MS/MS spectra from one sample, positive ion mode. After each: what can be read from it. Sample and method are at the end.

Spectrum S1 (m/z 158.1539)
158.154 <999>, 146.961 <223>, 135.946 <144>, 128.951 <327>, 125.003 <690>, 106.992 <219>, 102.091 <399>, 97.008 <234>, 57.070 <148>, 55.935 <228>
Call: Ion C9H20NO+, likely [M+H]+ of C9H19NO; structure open. Much of the strong signal is not assigned to this ion. Eluted at 4.1 min.

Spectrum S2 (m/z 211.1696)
175.148 <529> <C13H19+ (2 H2O lost)>, 133.103 <360>, 119.087 <296>, 109.103 <543>, 97.101 <374> <C7H13+>, 95.086 <999> <C7H11+>, 83.086 <369> <C6H11+>, 81.070 <576> <C6H9+>, 69.070 <457> <C5H9+>, 67.055 <383> <C5H7+>
Call: Likely the lipid FA 13:1;O (C13H24O3, [M+H-H2O]+). Eluted at 4.2 min.

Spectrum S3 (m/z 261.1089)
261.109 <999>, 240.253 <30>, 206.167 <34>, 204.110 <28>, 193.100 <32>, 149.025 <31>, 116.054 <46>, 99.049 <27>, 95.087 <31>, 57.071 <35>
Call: Ion formula probably C13H18NaO4+. This ion alone may not settle the call. Eluted at 3.7 min.

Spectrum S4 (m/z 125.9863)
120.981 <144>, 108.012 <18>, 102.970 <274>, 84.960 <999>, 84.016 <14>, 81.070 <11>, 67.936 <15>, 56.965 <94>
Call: Likely calcium adduct ion: CaC3H4NO2+. Eluted at 4.2 min.

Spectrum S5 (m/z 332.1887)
332.188 <999> <precursor>, 315.161 <240> <C16H27O4S+ (NH3 lost)>, 258.115 <256> <C12H20NO3S+ (C4H10O lost)>, 230.121 <187> <C11H20NO2S+>, 212.111 <404> <C11H18NOS+>, 169.071 <172>, 154.123 <206> <C9H16NO+>, 135.081 <213> <C9H11O+>, 132.012 <362> <C4H6NO2S+>, 97.011 <164> <C5H5S+>
Call: Ion C16H30NO4S+, likely [M+H]+ of C16H29NO4S; structure open. Likely class: Carboxylic acids and derivatives. Eluted at 4.0 min.
Candidates for C16H29NO4S [M+H]+, with the chance of each: CCCCOC(=O)CCCCCCCC1NC(C(=O)O)CS1 (in silico) 0.15; not listed 0.85

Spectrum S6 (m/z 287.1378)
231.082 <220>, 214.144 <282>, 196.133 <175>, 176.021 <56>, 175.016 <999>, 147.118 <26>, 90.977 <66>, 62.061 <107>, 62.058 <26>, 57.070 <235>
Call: By mass alone: 62.061 C2H8NO+, 57.070 C4H9+. Formula: undetermined. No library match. Eluted at 4.0 min.

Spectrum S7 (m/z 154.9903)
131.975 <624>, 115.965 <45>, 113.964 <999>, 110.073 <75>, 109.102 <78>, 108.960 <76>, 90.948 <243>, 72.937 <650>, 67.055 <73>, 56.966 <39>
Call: Reads as inorganic or metal-containing ion. Eluted at 4.2 min.

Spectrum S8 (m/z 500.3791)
447.351 <21>, 349.254 <18>, 233.177 <65>, 175.133 <188> <C9H19O3+>, 118.096 <23>, 117.091 <454> <C6H13O2+>, 115.076 <19>, 84.081 <27>, 59.050 <999> <C3H7O+>, 57.034 <78> <C3H5O+>
Call: Likely PPG (8), CC(O)COC(C)COC(C)COC(C)COC(C)COC(C)COC(C)COC(C)CO (C24H50O9, [M+NH4]+). Likely class: Organooxygen compounds. Eluted at 3.9 min.
Candidates for C24H50O9 [M+NH4]+, with the chance of each: PPG (8), CC(O)COC(C)COC(C)COC(C)COC(C)COC(C)COC(C)COC(C)CO 0.72; CC(O)COC(C)COC(C)COC(C)COCC(C)OCC(C)OCC(C)OCC(C)O 0.06; not listed 0.22

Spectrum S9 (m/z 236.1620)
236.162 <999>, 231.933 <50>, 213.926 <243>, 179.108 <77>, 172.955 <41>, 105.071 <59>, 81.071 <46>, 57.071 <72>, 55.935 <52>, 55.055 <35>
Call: Reads as inorganic or metal-containing ion. This scan alone may not settle the call. Eluted at 3.7 min.

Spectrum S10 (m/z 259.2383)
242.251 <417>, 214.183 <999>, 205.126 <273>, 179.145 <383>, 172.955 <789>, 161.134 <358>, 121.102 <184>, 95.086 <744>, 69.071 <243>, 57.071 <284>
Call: By mass alone: 69.071 C5H9+, 57.071 C4H9+. Formula: undetermined. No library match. Eluted at 3.7 min.

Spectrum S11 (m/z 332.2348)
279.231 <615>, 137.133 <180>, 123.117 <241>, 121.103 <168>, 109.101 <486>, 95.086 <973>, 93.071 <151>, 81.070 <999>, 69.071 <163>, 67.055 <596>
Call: By mass alone: 137.133 C10H17+, 123.117 C9H15+, 109.101 C8H13+, 95.086 C7H11+, 93.071 C7H9+, 81.070 C6H9+, 69.071 C5H9+, 67.055 C5H7+. Tentative formulas, best first: C17H35NO3P+ (score 0.09, explains 72%). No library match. Eluted at 4.2 min.

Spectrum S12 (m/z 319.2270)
319.226 <351> <precursor>, 301.215 <999> <C20H29O2+ (H2O lost)>, 283.205 <417> <C20H27O+ (2 H2O lost)>, 275.200 <650> <C18H27O2+ (C2H4O lost)>, 199.115 <350>, 187.112 <327> <C13H15O+>, 171.117 <381> <C13H15+>, 157.101 <362> <C12H13+>, 131.086 <382> <C10H11+>, 87.044 <427> <C4H7O2+>
Call: Ion formula C20H31O3+; adduct and structure open. This scan alone may not settle the call. Eluted at 3.9 min.

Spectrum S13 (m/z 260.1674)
260.167 <999> <precursor>, 243.141 <691> <C13H23O2S+ (NH3 lost)>, 214.162 <372> <C12H24NS+ (CH2O2 lost)>, 156.175 <659> <C10H22N+>, 95.086 <301> <C7H11+>, 87.026 <280> <C4H7S+>, 83.086 <181> <C6H11+>, 81.070 <326> <C6H9+>, 76.022 <161> <C2H6NS+>, 69.070 <188> <C5H9+>
Call: Tentatively 2-nonyl-1,3-thiazolidine-4-carboxylic acid, CCCCCCCCCC1NC(C(=O)O)CS1 (C13H25NO2S, [M+H]+). Likely class: Carboxylic acids and derivatives. Eluted at 4.2 min.
Candidates for C13H25NO2S [M+H]+, with the chance of each: 2-nonyl-1,3-thiazolidine-4-carboxylic acid, CCCCCCCCCC1NC(C(=O)O)CS1 0.57; not listed 0.43

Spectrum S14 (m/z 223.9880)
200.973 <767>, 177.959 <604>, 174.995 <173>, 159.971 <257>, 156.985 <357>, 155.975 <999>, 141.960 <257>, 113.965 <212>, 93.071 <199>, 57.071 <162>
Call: Reads as inorganic or metal-containing ion. Eluted at 3.7 min.

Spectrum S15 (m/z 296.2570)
296.258 <999> <precursor>, 279.255 <75>, 278.247 <257> <C18H32NO+ (H2O lost)>, 250.939 <112>, 232.932 <104>, 145.103 <95>, 109.102 <63> <C8H13+>, 95.087 <103> <C7H11+>, 81.071 <97> <C6H9+>, 67.055 <60> <C5H7+>
Call: Ion formula C18H34NO2+; adduct and structure open. This scan alone may not settle the call. Eluted at 4.0 min.
Candidates for C18H33NO2 [M+H]+, with the chance of each: 18-aminooctadeca-9,12-dienoic acid, NCCCCCC=CCC=CCCCCCCCC(=O)O 0.08; CCCCCCC1=NC(CCCCCCCC(=O)O)CC1 (in silico) 0.03; not listed 0.89

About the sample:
Source: Mus musculus
MS platform: Q-Exactive
Preparation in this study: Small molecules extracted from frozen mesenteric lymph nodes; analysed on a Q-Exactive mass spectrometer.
Genotype: LDLR knockout
Time: 4 weeks
Treatment: room air control
Material: mesenteric lymph node
Latitude and longitude as deposited: 32.84 N, 117.26 W
Medium: high-fat diet
Title: Mouse Mesenteric Lymph Node Metabolites
